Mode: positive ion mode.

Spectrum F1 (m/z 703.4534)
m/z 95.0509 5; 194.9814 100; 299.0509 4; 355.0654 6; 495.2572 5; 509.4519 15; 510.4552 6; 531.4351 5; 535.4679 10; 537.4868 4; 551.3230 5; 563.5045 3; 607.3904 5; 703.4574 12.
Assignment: Ion formula probably C35H69NaO10P+. It comes off at 444 s.
Annotated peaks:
- m/z 535.4679 C32H64NaO4+
- m/z 703.4574 C35H69NaO10P+ precursor

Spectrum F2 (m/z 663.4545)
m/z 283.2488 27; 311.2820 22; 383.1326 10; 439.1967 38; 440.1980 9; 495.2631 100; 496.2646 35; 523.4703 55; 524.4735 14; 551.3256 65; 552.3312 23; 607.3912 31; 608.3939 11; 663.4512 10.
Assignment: Composition C42H64O4P+; not identified further. This scan alone may not settle the call. It comes off at 439 s.

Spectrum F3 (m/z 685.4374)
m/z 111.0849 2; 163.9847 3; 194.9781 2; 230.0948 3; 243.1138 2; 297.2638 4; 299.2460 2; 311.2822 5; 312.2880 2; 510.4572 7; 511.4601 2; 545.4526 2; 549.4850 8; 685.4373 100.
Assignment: Ion formula probably C37H67O7P2+. This scan alone may not settle the call. It comes off at 430 s.

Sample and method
Species: Staphylococcus sp.
MS platform: impact HD
Sample metadata: material: culture extract of skin isolate; setting: human skin isolate; medium: TSB; extract: SPE HLB, 100% MeOH elution
Title: Human Skin Microbiome Isolates
Accession: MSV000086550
